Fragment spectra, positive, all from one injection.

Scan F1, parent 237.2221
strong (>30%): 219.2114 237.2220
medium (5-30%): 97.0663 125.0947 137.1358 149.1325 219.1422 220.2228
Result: C16H29O+; most likely C16H28O as [M+H]+. No structure assigned. Retention time: 8.2 min.
Ranked candidates for C16H28O [M+H]+: Isobornyl cyclohexanol, CC1C2CC(CC2C2CCCC(O)C2)C1(C)C, p=43%; other, p=57%
Peaks: 125.0947 C8H13O+; 149.1325 C11H17+ loss of C5H12O; 219.2114 C16H27+ loss of H2O; 237.2220 precursor

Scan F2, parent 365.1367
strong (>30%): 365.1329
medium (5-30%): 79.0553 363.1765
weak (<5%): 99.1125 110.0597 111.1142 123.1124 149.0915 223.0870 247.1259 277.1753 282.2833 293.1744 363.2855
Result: Best ion formula, uncertain: C20H22NaO5+. A better scan would help confirm this. Retention time: 8.2 min.

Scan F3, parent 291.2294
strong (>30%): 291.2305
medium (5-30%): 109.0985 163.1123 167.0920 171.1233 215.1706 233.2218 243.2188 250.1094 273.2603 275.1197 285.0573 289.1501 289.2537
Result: Ion formula C17H32NaO2+; adduct and structure open. This ion alone may not settle the call. Retention time: 8.2 min.

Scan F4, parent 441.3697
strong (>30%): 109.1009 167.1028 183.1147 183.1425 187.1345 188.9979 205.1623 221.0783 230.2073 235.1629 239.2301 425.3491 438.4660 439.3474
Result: Fragments with one fitting formula: 109.1009 C8H13+. Retention time: 8.2 min.

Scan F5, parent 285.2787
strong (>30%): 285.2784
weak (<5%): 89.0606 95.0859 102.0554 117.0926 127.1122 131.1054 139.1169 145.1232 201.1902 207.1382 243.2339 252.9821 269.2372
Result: Best ion formula, uncertain: C18H37O2+. Retention time: 8.2 min.

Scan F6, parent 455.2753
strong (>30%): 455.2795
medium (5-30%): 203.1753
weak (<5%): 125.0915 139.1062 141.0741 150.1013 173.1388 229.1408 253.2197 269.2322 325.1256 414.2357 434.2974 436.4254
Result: Best ion formula, uncertain: C26H40NaO5+. This ion alone may not settle the call. Retention time: 8.2 min.

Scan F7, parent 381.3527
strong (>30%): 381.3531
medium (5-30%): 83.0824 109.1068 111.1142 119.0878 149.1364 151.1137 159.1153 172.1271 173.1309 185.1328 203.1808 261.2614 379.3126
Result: Best ion formula, uncertain: C28H45+. A better scan would help confirm this. Retention time: 8.2 min.

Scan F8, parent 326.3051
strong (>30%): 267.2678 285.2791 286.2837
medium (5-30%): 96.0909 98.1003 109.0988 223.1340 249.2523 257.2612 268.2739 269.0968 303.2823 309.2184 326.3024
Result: Ion formula C20H40NO2+; adduct and structure open. A better scan would help confirm this. Retention time: 8.2 min.
Peaks: 267.2678 C18H35O+ loss of C2H5NO; 285.2791 C18H37O2+ loss of C2H3N; 326.3024 precursor

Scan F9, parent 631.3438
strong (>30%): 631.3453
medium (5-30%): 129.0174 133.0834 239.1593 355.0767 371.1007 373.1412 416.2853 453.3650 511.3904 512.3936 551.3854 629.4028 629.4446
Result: Losses from the precursor: SO3 to 551.3854. Retention time: 8.2 min.

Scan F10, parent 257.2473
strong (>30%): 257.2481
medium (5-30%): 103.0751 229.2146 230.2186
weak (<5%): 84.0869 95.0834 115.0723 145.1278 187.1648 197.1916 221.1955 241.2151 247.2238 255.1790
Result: Tentatively Ethyl myristate, CCCCCCCCCCCCCC(=O)OCC or a related isomer (C16H32O2, [M+H]+). Likely class: Fatty Acyls. Retention time: 8.3 min.
Ranked candidates for C16H32O2 [M+H]+: Ethyl myristate, CCCCCCCCCCCCCC(=O)OCC, p=66%; other, p=34%
Peaks: 103.0751 C5H11O2+; 229.2146 C14H29O2+ loss of C2H4; 241.2151 C15H29O2+ loss of CH4; 257.2481 precursor

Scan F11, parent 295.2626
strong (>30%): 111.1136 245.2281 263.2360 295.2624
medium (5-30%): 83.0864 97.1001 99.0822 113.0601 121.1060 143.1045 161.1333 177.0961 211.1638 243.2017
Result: Tentatively the lipid FA 18:2 methyl ester (C19H34O2, [M+H]+). Retention time: 8.3 min.

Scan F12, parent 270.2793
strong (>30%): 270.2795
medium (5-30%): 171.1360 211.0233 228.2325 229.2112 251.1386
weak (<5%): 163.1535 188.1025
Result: Ion formula C17H36NO+; adduct and structure open. A better scan would help confirm this. Retention time: 8.3 min.

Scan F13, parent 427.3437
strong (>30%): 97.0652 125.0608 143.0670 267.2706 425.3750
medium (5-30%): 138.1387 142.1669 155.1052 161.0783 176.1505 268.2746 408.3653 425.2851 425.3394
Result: Fragments with one fitting formula: 125.0608 C7H9O2+. Retention time: 8.3 min.

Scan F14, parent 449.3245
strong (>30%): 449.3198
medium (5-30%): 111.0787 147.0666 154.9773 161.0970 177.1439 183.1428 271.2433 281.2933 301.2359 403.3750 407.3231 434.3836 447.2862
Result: Ion formula C25H46NaO5+; adduct and structure open. This ion alone may not settle the call. Retention time: 8.3 min.

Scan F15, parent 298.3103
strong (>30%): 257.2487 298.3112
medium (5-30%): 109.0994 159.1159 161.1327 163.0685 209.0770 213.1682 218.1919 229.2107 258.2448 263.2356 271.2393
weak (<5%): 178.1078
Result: Best ion formula, uncertain: C19H40NO+. Much of the strong signal is not assigned to this ion. Retention time: 8.3 min.

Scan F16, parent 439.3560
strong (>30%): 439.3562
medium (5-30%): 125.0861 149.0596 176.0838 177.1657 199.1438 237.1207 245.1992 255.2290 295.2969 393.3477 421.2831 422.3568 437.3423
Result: Best ion formula, uncertain: C30H47O2+. Retention time: 8.3 min.

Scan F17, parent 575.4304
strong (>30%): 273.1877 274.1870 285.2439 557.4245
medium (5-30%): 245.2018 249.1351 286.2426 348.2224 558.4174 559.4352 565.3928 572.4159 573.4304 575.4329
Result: Best ion formula, uncertain: C35H59O6+. A better scan would help confirm this. Much of the strong signal is not assigned to this ion. Retention time: 8.3 min.

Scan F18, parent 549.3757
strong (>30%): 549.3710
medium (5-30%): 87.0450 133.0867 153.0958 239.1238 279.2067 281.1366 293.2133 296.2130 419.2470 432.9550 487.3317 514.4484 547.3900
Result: Fragments with one fitting formula: 87.0450 C4H7O2+. Retention time: 8.3 min.

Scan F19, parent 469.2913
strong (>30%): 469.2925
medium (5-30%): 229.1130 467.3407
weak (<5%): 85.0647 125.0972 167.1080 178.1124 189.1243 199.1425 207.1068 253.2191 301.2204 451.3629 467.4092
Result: Best ion formula, uncertain: C27H42NaO5+. This ion alone may not settle the call. Retention time: 8.4 min.

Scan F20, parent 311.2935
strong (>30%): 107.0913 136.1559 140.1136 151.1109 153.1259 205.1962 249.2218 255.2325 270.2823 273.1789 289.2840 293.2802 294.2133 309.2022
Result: C20H39O2+; most likely C20H38O2 as [M+H]+. No structure assigned. Much of the strong signal is not assigned to this ion. Retention time: 8.4 min.

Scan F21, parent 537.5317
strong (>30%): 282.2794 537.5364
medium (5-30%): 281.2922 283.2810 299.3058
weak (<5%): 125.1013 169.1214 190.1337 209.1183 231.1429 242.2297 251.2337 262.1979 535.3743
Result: Tentatively N-[2-(hexadecanoylamino)ethyl]hexadecanamide, CCCCCCCCCCCCCCCC(=O)NCCNC(=O)CCCCCCCCCCCCCCC or a related isomer (C34H68N2O2, [M+H]+). Likely class: Fatty Acyls. A better scan would help confirm this. Retention time: 8.4 min.
Ranked candidates for C34H68N2O2 [M+H]+: N-[2-(hexadecanoylamino)ethyl]hexadecanamide, CCCCCCCCCCCCCCCC(=O)NCCNC(=O)CCCCCCCCCCCCCCC, p=59%; other, p=41%
Peaks: 282.2794 C18H36NO+; 299.3058 C18H39N2O+; 537.5364 precursor

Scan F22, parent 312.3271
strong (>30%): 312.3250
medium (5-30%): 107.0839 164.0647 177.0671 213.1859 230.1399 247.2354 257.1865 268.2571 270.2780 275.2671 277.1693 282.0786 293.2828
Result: Best ion formula, uncertain: C20H42NO+. A better scan would help confirm this. Retention time: 8.4 min.

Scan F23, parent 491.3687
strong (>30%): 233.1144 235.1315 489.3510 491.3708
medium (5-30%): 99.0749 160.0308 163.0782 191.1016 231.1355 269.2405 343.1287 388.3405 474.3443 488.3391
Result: Best ion formula, uncertain: C30H51O5+. A better scan would help confirm this. Much of the strong signal is not assigned to this ion. Retention time: 8.4 min.

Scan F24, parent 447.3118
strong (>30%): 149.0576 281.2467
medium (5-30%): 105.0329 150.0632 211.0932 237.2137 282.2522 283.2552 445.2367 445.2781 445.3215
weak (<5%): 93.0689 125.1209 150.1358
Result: Ion formula C27H43O5+; adduct and structure open. A better scan would help confirm this. Much of the strong signal is not assigned to this ion. Retention time: 8.4 min.

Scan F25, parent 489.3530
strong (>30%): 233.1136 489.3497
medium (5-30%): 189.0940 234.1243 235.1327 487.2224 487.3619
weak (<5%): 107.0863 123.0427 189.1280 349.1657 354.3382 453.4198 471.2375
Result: Formula candidates: C25H49N2O7+ (score 0.13, explains 68%). Fragments with one fitting formula: 107.0863 C8H11+. Retention time: 8.4 min.

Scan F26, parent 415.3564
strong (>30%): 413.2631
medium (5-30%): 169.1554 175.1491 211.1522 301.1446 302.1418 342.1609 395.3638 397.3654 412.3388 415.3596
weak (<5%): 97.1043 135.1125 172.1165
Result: Best ion formula, uncertain: C28H47O2+. A better scan would help confirm this. Much of the strong signal is not assigned to this ion. Retention time: 8.4 min.

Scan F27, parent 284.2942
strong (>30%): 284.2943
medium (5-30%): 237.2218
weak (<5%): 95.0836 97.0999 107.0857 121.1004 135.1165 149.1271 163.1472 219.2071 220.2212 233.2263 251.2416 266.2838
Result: Best ion formula, uncertain: C18H38NO+. A better scan would help confirm this. Retention time: 8.4 min.

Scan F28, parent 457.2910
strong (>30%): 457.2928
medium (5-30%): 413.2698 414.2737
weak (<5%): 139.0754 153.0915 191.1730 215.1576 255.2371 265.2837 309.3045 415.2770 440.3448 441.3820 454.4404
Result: C26H42NaO5+; most likely C26H42O5 as [M+Na]+. No structure assigned. Likely class: Benzene and substituted derivatives. This ion alone may not settle the call. Retention time: 8.5 min.
Peaks: 139.0754 C8H11O2+; 153.0915 C9H13O2+; 457.2928 precursor

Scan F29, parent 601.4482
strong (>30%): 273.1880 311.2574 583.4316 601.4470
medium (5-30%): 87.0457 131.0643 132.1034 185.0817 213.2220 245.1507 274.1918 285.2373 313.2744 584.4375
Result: Best ion formula, uncertain: C37H61O6+. A better scan would help confirm this. Retention time: 8.5 min.

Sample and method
Source: Homo sapiens
Mass spectrometer: maXis
Preparation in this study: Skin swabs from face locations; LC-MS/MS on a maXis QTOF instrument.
Sample metadata: material: facial skin swab; time: day 1, 4 hours after first use; treatment: Colgate facial cleanser
Project: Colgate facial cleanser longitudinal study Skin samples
